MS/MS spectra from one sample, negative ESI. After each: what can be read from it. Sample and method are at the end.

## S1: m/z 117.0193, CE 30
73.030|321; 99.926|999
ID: Composition C4H5O4-; not identified further. The spectrum may be mixed. RT = 6.0 min

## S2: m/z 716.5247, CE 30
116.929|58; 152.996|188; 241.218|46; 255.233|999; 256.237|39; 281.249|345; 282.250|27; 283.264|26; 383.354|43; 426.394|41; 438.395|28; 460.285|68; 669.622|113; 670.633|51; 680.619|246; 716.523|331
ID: C39H75NO8P-; most likely C39H76NO8P as [M-H]-. No structure assigned. Likely class: Glycerophospholipids. The spectrum may be mixed. RT = 6.0 min.
Structure candidates for C39H76NO8P [M-H]-, most likely first: LNAPE 16:0/N-18:1, CCCCCCCCC=CCCCCCCCC(=O)NCCOP(=O)(O)OCC(O)COC(=O)CCCCCCCCCCCCCCC 24%; CCCCCCC=CCCCCCCCCCC(=O)OCC(O)COP(=O)(O)OCCNC(=O)CCCCCCCCCCCCCCC 3%; none of these 73%
Peak assignments: m/z 152.996 C3H6O5P-; m/z 241.218 C15H29O2-; m/z 255.233 C16H31O2-; m/z 281.249 C18H33O2-; m/z 383.354 C24H47O3-; m/z 426.394 C26H52NO3-; m/z 460.285 C23H43NO6P-; m/z 716.523 C39H75NO8P- precursor

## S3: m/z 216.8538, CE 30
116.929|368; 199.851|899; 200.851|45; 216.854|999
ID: Reads as inorganic or metal-containing ion. RT = 6.0 min

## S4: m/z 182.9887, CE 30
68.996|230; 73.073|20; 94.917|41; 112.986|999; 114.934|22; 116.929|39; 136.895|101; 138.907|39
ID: Reads as inorganic or metal-containing ion. RT = 6.0 min

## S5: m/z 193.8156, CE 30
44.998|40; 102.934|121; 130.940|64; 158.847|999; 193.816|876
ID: Reads as inorganic or metal-containing ion. RT = 6.0 min

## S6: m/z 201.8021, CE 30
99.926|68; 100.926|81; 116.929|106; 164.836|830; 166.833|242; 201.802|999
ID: Reads as inorganic or metal-containing ion. RT = 6.0 min

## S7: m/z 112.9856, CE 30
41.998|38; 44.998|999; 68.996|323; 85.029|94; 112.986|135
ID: Composition C2F3O2-; not identified further. Much of the strong signal is not assigned to this ion. RT = 6.0 min

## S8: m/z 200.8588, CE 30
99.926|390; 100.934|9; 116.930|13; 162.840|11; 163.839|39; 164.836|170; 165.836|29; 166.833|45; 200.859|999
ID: Reads as inorganic or metal-containing ion. RT = 6.1 min

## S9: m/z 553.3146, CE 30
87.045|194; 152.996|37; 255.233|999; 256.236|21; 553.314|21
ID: Ion formula probably C26H50O10P-. RT = 6.1 min.
Peak assignments: m/z 87.045 C4H7O2-; m/z 255.233 C16H31O2-; m/z 553.314 C26H50O10P- precursor

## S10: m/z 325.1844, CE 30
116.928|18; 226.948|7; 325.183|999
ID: Composition C18H29O3S-; not identified further. This scan alone may not settle the call. RT = 6.1 min

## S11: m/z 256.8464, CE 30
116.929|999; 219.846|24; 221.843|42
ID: Reads as inorganic or metal-containing ion. RT = 6.1 min

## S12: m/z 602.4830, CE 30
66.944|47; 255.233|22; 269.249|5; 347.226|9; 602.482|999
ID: Ion formula probably C34H68NO5S-. RT = 6.1 min

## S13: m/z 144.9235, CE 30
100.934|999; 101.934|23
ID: Reads as inorganic or metal-containing ion. This scan alone may not settle the call. RT = 6.1 min

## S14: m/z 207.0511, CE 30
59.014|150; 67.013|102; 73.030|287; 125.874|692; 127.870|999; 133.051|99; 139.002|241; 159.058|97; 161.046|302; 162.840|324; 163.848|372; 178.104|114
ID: Composition C7H11O7-; not identified further. Much of the strong signal is not assigned to this ion. RT = 6.1 min

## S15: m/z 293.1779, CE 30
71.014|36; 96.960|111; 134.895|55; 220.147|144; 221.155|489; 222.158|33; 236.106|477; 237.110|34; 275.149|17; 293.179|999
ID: [M-H]- of C14H30O4S; probably Myristyl sulfate, CCCCCCCCCCCCCCOS(=O)(=O)O or a near isomer. RT = 6.1 min

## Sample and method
Organism or sample type: Lacticaseibacillus casei
Acquired on: Thermo Orbitrap Exploris 120
Study design: Evolved and wild-type Lacticaseibacillus casei were exposed to hydrogen peroxide oxidative stress for 2 hours. Untargeted metabolomics compared the metabolic pathways of the two strains in positive and negative ion modes.
Treatment: hydrogen peroxide oxidative stress
Medium: MRS
Dose: 1.5 mM
Material: bacterial cells
Genotype: evolved strain
Time: 2 hours
Method: negative ion mode, reversed phase
Project: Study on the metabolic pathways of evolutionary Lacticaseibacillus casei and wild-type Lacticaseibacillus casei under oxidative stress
